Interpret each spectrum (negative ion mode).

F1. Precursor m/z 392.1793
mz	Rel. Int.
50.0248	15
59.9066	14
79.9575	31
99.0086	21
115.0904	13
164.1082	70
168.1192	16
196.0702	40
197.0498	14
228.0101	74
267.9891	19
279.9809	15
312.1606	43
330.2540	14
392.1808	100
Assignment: Ion formula C21H27O7-; adduct and structure open. What was isolated is the M+1 isotope of that ion.

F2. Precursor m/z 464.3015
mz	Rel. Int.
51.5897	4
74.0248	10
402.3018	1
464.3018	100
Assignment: [M-H]- of C26H43NO6; best candidate, uncertain: glycocholic acid, CC(CCC(=O)NCC(=O)O)C1CCC2C3C(O)CC4CC(O)CCC4(C)C3CC(O)C12C. Class: Steroids and steroid derivatives. Estimated probability 0.52.
Structure candidates for C26H43NO6 [M-H]-, most likely first: glycocholic acid, CC(CCC(=O)NCC(=O)O)C1CCC2C3C(O)CC4CC(O)CCC4(C)C3CC(O)C12C (52%) | glycohyocholic acid, CC(CCC(=O)NCC(=O)O)C1CCC2C3C(O)C(O)C4CC(O)CCC4(C)C3CCC12C (8%) | CC(CCC(=O)NCC(=O)O)C1CCC2C3CC(O)C4CC(O)CCC4(C)C3CC(O)C12C (5%) | CC(CCC(=O)NCC(=O)O)C1CCC2C3(O)CCC4CC(O)CCC4(C)C3CC(O)C12C (5%) | other (30%)

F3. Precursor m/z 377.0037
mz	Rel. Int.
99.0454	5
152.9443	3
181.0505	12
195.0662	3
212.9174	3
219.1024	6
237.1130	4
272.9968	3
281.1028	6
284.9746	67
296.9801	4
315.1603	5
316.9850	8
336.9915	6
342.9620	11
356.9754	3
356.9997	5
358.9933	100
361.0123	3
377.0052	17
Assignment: Neutral losses: H2O to 358.9933.

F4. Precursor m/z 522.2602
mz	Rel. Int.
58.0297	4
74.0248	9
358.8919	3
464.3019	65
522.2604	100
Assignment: No annotation.

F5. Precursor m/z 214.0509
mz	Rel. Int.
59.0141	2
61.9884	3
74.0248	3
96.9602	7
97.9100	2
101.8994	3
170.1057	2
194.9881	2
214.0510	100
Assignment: Ion formula probably C12H8NO3-.

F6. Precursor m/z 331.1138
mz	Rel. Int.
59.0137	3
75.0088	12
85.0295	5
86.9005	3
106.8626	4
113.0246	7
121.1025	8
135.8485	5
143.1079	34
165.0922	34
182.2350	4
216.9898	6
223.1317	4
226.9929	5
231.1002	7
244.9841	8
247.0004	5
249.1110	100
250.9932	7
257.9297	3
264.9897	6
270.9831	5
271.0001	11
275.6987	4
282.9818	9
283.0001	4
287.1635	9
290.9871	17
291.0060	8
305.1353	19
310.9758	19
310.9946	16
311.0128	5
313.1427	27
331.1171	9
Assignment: Unassigned.

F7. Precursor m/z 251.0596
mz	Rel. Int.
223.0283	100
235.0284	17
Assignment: Neutral losses: C2H4 to 223.0283. Candidate ion formulas, none certain: C9H15O6S- (86% of fragment height). The first would be C9H16O6S as [M-H]-.

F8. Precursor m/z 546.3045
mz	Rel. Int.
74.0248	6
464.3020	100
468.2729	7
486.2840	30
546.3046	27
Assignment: Neutral losses: C2H4O2 to 486.2840.
